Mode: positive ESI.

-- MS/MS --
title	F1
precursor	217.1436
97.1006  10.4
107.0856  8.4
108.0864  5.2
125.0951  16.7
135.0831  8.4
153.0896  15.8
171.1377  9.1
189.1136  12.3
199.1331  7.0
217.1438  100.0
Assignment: Tentatively azelaic acid monoethyl ester, CCOC(=O)CCCCCCCC(=O)O (C11H20O4, [M+H]+). (p = 0.67). Retention 257 s.
Chance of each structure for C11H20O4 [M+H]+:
azelaic acid monoethyl ester, CCOC(=O)CCCCCCCC(=O)O (67%)
not listed (33%)
Peaks:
97.1006 C7H13+
107.0856 C8H11+
125.0951 C8H13O+
153.0896 C9H13O2+
171.1377 C10H19O2+
189.1136 C9H17O4+
199.1331 C11H19O3+
217.1438 C11H21O4+ (precursor)

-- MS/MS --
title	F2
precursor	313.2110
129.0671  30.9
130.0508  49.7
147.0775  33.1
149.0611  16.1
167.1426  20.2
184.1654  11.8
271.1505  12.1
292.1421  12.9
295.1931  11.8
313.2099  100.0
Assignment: Likely formula C16H28N2O4 ([M+H]+, ion C16H29N2O4+). Likely class: Carboxylic acids and derivatives. (p = 0.82). Retention 256 s.
Peaks:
129.0671 C5H9N2O2+
130.0508 C5H8NO3+
147.0775 C5H11N2O3+
149.0611 C9H9O2+
167.1426 C11H19O+
313.2099 C16H29N2O4+ (precursor)

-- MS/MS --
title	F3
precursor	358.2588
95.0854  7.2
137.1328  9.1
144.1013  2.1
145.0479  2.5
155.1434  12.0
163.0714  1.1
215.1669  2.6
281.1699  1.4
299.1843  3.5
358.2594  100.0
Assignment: Likely formula C19H35NO5 ([M+H]+, ion C19H36NO5+). (p = 0.80). Retention 246 s.
Peaks:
95.0854 C7H11+
137.1328 C10H17+
144.1013 C7H14NO2+
145.0479 C6H9O4+
155.1434 C10H19O+
299.1843 C16H27O5+
358.2594 C19H36NO5+ (precursor)

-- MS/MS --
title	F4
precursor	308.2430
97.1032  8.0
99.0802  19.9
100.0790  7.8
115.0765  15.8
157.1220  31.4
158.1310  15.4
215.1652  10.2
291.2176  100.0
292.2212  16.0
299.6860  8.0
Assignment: Likely formula C15H30O5 ([M+NH4]+, ion C15H34NO5+). This scan alone may not settle the call. (p = 0.86). Retention 249 s.
Chance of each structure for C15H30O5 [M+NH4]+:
C=CCOCC(C)OCC(C)OCC(C)OCC(C)O (13%)
not listed (87%)
Peaks:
99.0802 C6H11O+
115.0765 C6H11O2+
157.1220 C9H17O2+
215.1652 C12H23O3+
291.2176 C15H31O5+

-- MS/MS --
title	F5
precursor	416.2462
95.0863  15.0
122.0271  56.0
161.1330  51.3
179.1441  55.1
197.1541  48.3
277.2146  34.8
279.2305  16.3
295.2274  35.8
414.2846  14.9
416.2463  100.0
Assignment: Best ion formula, uncertain: C21H38NO5S+. (p = 0.51). Retention 253 s.
Peaks:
95.0863 C7H11+
122.0271 C3H8NO2S+
161.1330 C12H17+
179.1441 C12H19O+
197.1541 C12H21O2+
277.2146 C18H29O2+
279.2305 C18H31O2+
295.2274 C18H31O3+
416.2463 C21H38NO5S+ (precursor)

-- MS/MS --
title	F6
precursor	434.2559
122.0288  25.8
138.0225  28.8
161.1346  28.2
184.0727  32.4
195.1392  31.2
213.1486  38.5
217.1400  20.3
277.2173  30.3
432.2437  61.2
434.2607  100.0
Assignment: Unassigned. Retention 234 s.

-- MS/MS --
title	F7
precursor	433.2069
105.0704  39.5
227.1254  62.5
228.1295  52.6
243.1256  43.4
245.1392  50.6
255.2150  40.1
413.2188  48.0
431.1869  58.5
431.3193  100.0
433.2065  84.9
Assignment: Best ion formula, uncertain: C20H33O10+. This scan alone may not settle the call. Some main peaks are unassigned, so the spectrum may be mixed. Retention 248 s.

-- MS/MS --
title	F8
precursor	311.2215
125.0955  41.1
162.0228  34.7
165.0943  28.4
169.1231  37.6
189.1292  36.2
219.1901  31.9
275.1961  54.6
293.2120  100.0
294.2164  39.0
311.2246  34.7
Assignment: Best ion formula, uncertain: C18H31O4+. Some main peaks are unassigned, so the spectrum may be mixed. Retention 232 s.

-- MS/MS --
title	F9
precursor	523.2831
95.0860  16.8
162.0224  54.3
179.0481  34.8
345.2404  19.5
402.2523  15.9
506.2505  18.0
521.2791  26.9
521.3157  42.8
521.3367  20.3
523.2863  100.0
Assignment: Best ion formula, uncertain: C25H44N2NaO6S+. Another ion of the same compound would help confirm this. (p = 0.68). Retention 267 s.
Peaks:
95.0860 C7H11+
162.0224 C5H8NO3S+
506.2505 C25H41NNaO6S+
523.2863 C25H44N2NaO6S+ (precursor)

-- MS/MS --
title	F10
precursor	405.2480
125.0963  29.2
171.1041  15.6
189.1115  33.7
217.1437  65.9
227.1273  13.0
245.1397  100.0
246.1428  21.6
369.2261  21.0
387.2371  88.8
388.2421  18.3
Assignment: Best ion formula, uncertain: C20H37O8+. Retention 249 s.
Peaks:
125.0963 C8H13O+
189.1115 C9H17O4+
217.1437 C11H21O4+
227.1273 C12H19O4+
245.1397 C12H21O5+
369.2261 C20H33O6+
387.2371 C20H35O7+

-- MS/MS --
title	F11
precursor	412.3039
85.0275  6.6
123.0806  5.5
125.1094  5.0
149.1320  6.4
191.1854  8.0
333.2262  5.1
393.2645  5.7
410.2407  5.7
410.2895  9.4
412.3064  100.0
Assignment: Best ion formula, uncertain: C23H42NO5+. This scan alone may not settle the call. Retention 267 s.

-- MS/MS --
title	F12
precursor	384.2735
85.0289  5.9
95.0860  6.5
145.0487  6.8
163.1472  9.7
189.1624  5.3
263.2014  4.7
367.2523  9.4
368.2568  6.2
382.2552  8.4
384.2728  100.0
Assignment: Best ion formula, uncertain: C21H38NO5+. (p = 0.69). Retention 264 s.
Peaks:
85.0289 C4H5O2+
95.0860 C7H11+
145.0487 C6H9O4+
163.1472 C12H19+
189.1624 C14H21+
263.2014 C17H27O2+
367.2523 C21H35O5+
384.2728 C21H38NO5+ (precursor)

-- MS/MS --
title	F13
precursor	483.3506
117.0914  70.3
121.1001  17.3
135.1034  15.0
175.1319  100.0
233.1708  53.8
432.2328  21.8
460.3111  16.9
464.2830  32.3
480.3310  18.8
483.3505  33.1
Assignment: Tentatively PPG (8), CC(O)COC(C)COC(C)COC(C)COC(C)COC(C)COC(C)COC(C)CO (C24H50O9, [M+H]+). Retention 264 s.

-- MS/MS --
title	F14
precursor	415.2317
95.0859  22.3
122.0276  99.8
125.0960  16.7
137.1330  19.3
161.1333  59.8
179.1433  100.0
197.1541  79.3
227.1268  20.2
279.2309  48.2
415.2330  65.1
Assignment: Ion formula C21H35O8+; adduct and structure open. This scan alone may not settle the call. (p = 0.91). Retention 257 s.
Peaks:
95.0859 C7H11+
125.0960 C8H13O+
137.1330 C10H17+
161.1333 C12H17+
179.1433 C12H19O+
197.1541 C12H21O2+
227.1268 C12H19O4+
279.2309 C18H31O2+
415.2330 C21H35O8+ (precursor)

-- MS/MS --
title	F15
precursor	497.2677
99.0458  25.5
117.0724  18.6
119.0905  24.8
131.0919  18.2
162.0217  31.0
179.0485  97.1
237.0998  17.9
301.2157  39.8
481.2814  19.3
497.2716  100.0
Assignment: Tentatively LTD4, CCCCCC=CCC=CC=CC=CC(SCC(N)C(=O)NCC(=O)O)C(O)CCCC(=O)O or a related isomer (C25H40N2O6S, [M+H]+). (p = 0.57). Retention 252 s.
Chance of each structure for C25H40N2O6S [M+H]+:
LTD4, CCCCCC=CCC=CC=CC=CC(SCC(N)C(=O)NCC(=O)O)C(O)CCCC(=O)O (57%)
14,15-LTD4 (LMFA03020032), CCCCCC(O)C(C=CC=CC=CCC=CCCCC(=O)O)SCC(N)C(=O)NCC(=O)O (8%)
not listed (35%)
Peaks:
99.0458 C5H7O2+
117.0724 C6H13S+
119.0905 C6H15S+
162.0217 C5H8NO3S+
497.2716 C25H41N2O6S+ (precursor)

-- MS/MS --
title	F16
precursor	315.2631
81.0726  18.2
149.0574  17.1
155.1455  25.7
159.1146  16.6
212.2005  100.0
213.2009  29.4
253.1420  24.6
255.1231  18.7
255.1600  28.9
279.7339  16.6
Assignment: Ion formula C17H35N2O3+; adduct and structure open. This scan alone may not settle the call. Retention 242 s.

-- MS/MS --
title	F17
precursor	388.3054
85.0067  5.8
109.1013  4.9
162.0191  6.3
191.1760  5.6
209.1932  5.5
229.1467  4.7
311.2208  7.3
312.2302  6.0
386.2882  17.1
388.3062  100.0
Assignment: Ion formula C21H42NO5+; adduct and structure open. This scan alone may not settle the call. Retention 269 s.

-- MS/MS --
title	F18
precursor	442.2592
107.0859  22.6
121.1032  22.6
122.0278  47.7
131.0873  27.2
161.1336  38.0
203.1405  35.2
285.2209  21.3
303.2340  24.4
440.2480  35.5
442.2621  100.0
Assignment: Best ion formula, uncertain: C23H40NO5S+. This scan alone may not settle the call. (p = 0.72). Retention 263 s.
Peaks:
107.0859 C8H11+
122.0278 C3H8NO2S+
161.1336 C12H17+
285.2209 C20H29O+
442.2621 C23H40NO5S+ (precursor)

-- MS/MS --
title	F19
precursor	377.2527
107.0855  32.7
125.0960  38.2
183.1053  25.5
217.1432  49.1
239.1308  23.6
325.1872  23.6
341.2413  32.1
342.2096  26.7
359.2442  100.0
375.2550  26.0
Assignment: Ion formula C19H37O7+; adduct and structure open. This scan alone may not settle the call. Some main peaks are unassigned, so the spectrum may be mixed. Retention 240 s.

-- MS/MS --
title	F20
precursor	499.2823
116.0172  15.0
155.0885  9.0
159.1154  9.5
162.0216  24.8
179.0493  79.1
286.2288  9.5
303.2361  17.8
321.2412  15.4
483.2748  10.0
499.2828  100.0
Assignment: Likely Leukotriene D-3, CCCCCCCCC=CC=CC=CC(SCC(N)C(=O)NCC(=O)O)C(O)CCCC(=O)O or a close isomer (C25H42N2O6S, [M+H]+). (p = 0.71). Retention 260 s.
Chance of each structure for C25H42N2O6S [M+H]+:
Leukotriene D-3, CCCCCCCCC=CC=CC=CC(SCC(N)C(=O)NCC(=O)O)C(O)CCCC(=O)O (71%)
not listed (29%)
Peaks:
116.0172 C4H6NOS+
155.0885 C9H15S+
159.1154 C12H15+
162.0216 C5H8NO3S+
303.2361 C17H35O2S+
499.2828 C25H43N2O6S+ (precursor)

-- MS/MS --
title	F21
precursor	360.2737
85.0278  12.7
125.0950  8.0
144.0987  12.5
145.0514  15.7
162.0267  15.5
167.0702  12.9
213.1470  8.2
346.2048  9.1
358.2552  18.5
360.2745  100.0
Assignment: Best ion formula, uncertain: C19H38NO5+. This scan alone may not settle the call. Retention 253 s.

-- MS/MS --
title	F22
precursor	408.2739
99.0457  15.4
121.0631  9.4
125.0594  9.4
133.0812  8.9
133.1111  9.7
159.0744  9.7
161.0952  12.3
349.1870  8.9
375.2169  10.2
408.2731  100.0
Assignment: Best ion formula, uncertain: C23H38NO5+. This scan alone may not settle the call. (p = 0.85). Retention 259 s.
Peaks:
99.0457 C5H7O2+
121.0631 C8H9O+
125.0594 C7H9O2+
161.0952 C11H13O+
408.2731 C23H38NO5+ (precursor)

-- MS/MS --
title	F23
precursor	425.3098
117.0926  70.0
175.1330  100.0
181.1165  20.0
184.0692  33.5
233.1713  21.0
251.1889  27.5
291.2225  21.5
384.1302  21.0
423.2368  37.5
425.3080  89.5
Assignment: Tentatively PPG (7), CC(O)COC(C)COC(C)COC(C)COC(C)COC(C)COC(C)CO (C21H44O8, [M+H]+). Retention 245 s.

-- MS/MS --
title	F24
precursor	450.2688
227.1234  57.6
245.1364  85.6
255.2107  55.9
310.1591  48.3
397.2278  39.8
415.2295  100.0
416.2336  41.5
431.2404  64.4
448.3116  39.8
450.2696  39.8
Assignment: Ion formula C21H40NO9+; adduct and structure open. This scan alone may not settle the call. (p = 0.94). Retention 262 s.
Peaks:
245.1364 C12H21O5+
255.2107 C19H27+
415.2295 C21H35O8+
450.2696 C21H40NO9+ (precursor)

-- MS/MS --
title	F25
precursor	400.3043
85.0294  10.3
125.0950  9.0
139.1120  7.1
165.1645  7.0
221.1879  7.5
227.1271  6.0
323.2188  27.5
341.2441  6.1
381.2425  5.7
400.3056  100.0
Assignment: Fragments with one fitting formula: 165.1645 C12H21+, 85.0294 C4H5O2+. Ranked ion formulas (unconfirmed): C22H42NO5+ (61% of fragment height). Retention 260 s.

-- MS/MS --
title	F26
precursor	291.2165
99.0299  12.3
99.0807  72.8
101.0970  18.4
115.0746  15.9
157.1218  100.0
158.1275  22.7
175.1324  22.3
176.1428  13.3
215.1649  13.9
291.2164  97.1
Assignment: Best ion formula, uncertain: C15H31O5+. (p = 0.60). Retention 249 s.
Chance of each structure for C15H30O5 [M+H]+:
C=CCOCC(CC)(CO)COCC(CC)(CO)CO (30%)
2-[2-[2-(2-prop-2-enoxypropoxy)propoxy]propoxy]propan-1-ol, C=CCOC(C)COC(C)COC(C)COC(C)CO (4%)
not listed (66%)
Peaks:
99.0807 C6H11O+
101.0970 C6H13O+
115.0746 C6H11O2+
157.1218 C9H17O2+
175.1324 C9H19O3+
215.1649 C12H23O3+
291.2164 C15H31O5+ (precursor)

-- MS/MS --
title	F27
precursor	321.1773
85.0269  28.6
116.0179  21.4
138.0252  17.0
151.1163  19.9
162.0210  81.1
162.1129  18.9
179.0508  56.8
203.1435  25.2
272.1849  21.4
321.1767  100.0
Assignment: Likely formula C15H26N2O4 ([M+Na]+, ion C15H26N2NaO4+). Likely class: Carboxylic acids and derivatives. Another ion of the same compound would help confirm this. (p = 0.84). Retention 235 s.
Peaks:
162.1129 C7H16NO3+
203.1435 C14H19O+
272.1849 C14H26NO4+
321.1767 C15H26N2NaO4+ (precursor)

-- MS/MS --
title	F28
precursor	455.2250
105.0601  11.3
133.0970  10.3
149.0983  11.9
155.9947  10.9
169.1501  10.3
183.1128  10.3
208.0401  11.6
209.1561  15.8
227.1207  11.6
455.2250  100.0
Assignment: Best ion formula, uncertain: C21H36NaO9+. Another ion of the same compound would help confirm this. Retention 262 s.

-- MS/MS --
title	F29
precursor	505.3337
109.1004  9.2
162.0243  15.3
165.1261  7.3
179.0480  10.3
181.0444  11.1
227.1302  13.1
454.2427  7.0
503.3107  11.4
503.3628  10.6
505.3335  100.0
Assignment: Best ion formula, uncertain: C24H50NaO9+. Another ion of the same compound would help confirm this. Retention 266 s.

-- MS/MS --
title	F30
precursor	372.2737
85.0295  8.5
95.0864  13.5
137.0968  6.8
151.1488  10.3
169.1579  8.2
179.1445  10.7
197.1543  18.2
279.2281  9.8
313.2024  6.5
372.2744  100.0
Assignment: Mass differences fit C3H9N to 313.2024. Fragments with one fitting formula: 151.1488 C11H19+, 95.0864 C7H11+, 85.0295 C4H5O2+. Retention 267 s.

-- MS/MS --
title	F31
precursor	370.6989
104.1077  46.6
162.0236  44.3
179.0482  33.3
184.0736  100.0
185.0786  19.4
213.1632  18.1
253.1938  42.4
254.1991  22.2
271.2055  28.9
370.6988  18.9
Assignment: Fragments with one fitting formula: 104.1077 C5H14NO+. Often a marker: 104.1077 (choline); isomers are possible. Retention 242 s.

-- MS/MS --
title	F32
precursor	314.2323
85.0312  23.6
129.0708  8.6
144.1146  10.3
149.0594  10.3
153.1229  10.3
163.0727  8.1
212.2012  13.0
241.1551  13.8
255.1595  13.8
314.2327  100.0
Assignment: Best ion formula, uncertain: C17H32NO4+. This scan alone may not settle the call. Retention 243 s.

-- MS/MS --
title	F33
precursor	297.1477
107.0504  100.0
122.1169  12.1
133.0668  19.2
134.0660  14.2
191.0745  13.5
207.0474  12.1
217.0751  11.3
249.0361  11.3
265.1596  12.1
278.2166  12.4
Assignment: Best ion formula, uncertain: C19H21O3+. Retention 265 s.

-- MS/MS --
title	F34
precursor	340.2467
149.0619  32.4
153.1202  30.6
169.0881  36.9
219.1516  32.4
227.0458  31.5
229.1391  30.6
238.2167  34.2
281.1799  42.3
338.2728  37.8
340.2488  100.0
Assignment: Best ion formula, uncertain: C19H34NO4+. This scan alone may not settle the call. Some main peaks are unassigned, so the spectrum may be mixed. Retention 267 s.

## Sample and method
Sample origin: Homo sapiens
MS platform: maXis
Material: skin swab, armpit
Clinical group: healthy
Time: Week 11
Method: reverse phase C18, positive ESI, Maxis Impact II
Study: Lululemon clothes study
Repository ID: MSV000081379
